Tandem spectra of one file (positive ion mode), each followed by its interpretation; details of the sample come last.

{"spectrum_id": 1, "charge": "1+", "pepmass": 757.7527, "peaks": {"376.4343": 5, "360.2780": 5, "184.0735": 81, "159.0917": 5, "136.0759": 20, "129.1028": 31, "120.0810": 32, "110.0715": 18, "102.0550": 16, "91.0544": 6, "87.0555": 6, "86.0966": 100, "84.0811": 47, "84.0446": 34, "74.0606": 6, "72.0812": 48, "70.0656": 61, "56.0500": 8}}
By mass alone: 159.0917 C10H11N2+, 136.0759 C8H10NO+, 129.1028 C6H13N2O+, 120.0810 C8H10N+, 110.0715 C5H8N3+, 102.0550 C4H8NO2+, 91.0544 C7H7+, 87.0555 C3H7N2O+, 86.0966 C5H12N+, 84.0811 C5H10N+, 84.0446 C4H6NO+, 74.0606 C3H8NO+, 72.0812 C4H10N+, 70.0656 C4H8N+, 56.0500 C3H6N+. Eluted at 326 s.

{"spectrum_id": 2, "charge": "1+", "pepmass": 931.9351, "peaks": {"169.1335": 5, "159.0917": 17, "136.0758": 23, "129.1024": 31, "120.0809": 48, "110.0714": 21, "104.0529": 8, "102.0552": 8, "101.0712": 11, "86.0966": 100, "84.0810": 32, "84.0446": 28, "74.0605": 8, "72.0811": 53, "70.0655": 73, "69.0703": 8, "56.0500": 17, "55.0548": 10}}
By mass alone: 159.0917 C10H11N2+, 136.0758 C8H10NO+, 129.1024 C6H13N2O+, 120.0809 C8H10N+, 110.0714 C5H8N3+, 102.0552 C4H8NO2+, 101.0712 C4H9N2O+, 86.0966 C5H12N+, 84.0810 C5H10N+, 84.0446 C4H6NO+, 74.0605 C3H8NO+, 72.0811 C4H10N+, 70.0655 C4H8N+, 69.0703 C5H9+, 56.0500 C3H6N+, 55.0548 C4H7+. Eluted at 335 s.

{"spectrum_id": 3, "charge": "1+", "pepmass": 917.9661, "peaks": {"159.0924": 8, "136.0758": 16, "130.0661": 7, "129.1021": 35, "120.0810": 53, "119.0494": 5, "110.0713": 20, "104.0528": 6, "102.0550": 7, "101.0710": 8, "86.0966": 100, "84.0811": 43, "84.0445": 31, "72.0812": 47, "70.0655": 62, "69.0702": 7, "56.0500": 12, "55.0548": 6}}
By mass alone: 159.0924 C10H11N2+, 136.0758 C8H10NO+, 129.1021 C6H13N2O+, 120.0810 C8H10N+, 110.0713 C5H8N3+, 102.0550 C4H8NO2+, 101.0710 C4H9N2O+, 86.0966 C5H12N+, 84.0811 C5H10N+, 84.0445 C4H6NO+, 72.0812 C4H10N+, 70.0655 C4H8N+, 69.0702 C5H9+, 56.0500 C3H6N+, 55.0548 C4H7+. Eluted at 342 s.

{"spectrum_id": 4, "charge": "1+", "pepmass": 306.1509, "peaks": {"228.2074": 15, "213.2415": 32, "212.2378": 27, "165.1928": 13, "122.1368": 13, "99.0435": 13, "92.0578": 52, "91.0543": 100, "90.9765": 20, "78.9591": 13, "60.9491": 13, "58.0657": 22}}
By mass alone: 91.0543 C7H7+, 58.0657 C3H8N+. Eluted at 374 s.

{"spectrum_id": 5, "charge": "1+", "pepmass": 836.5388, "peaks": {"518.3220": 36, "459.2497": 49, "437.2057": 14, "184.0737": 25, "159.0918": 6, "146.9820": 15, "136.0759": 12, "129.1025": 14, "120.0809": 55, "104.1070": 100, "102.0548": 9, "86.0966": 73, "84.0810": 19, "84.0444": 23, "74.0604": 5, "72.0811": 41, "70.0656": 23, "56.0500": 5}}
By mass alone: 159.0918 C10H11N2+, 136.0759 C8H10NO+, 129.1025 C6H13N2O+, 120.0809 C8H10N+, 104.1070 C5H14NO+, 102.0548 C4H8NO2+, 86.0966 C5H12N+, 84.0810 C5H10N+, 84.0444 C4H6NO+, 74.0604 C3H8NO+, 72.0811 C4H10N+, 70.0656 C4H8N+. Eluted at 381 s.

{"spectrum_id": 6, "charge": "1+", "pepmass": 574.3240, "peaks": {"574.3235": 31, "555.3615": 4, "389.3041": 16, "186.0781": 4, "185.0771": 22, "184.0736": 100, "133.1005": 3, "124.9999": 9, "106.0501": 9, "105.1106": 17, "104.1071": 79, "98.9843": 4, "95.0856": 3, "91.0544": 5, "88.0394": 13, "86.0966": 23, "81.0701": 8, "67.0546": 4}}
By mass alone: 106.0501 C3H8NO3+, 104.1071 C5H14NO+, 88.0394 C3H6NO2+, 86.0966 C5H12N+, 81.0701 C6H9+. Eluted at 390 s.

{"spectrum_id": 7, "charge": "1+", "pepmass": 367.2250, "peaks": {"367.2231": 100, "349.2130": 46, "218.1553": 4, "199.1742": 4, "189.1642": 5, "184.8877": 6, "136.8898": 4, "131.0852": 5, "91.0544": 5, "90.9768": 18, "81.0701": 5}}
Tentative composition C17H36O6P+. Possibly formed in the source. Eluted at 391 s.
Annotated peaks: 81.0701: C6H9+ | 91.0544: C7H7+ | 131.0852: C10H11+ | 189.1642: C14H21+ loss of C3H15O6P | 349.2130: C17H34O5P+ loss of H2O | 367.2231: precursor

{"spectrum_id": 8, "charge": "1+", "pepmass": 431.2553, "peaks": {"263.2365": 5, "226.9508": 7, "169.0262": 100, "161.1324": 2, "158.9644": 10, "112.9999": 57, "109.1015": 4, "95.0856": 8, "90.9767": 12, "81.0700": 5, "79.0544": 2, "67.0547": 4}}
Tentative composition C22H40O6P+. Another ion of the same compound would help confirm this. Eluted at 398 s.
Annotated peaks: 81.0700: C6H9+ | 95.0856: C7H11+ | 109.1015: C8H13+ | 112.9999: CH6O4P+ | 169.0262: C4H10O5P+ | 263.2365: C18H31O+ loss of C4H9O5P

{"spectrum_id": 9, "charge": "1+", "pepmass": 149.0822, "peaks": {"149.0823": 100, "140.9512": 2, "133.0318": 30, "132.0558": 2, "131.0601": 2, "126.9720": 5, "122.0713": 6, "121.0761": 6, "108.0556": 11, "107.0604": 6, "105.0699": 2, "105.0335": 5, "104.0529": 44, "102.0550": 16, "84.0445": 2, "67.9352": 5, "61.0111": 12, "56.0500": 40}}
Likely formula C7H8N4 ([M+H]+, ion C7H9N4+). Eluted at 415 s.

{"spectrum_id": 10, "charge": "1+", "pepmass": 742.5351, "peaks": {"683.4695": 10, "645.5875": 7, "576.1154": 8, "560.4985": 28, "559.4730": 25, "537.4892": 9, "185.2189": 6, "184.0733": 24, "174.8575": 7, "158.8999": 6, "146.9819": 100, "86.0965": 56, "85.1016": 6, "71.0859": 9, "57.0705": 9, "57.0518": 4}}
Likely formula C39H78NO8P ([M+Na]+, ion C39H78NNaO8P+). Likely class: Glycerophospholipids. Eluted at 474 s.
Annotated peaks: 57.0705: C4H9+ | 71.0859: C5H11+ | 85.1016: C6H13+ | 86.0965: C5H12N+ | 146.9819: C2H5NaO4P+ | 537.4892: C34H65O4+ | 559.4730: C36H63O4+ loss of C3H15NNaO4P
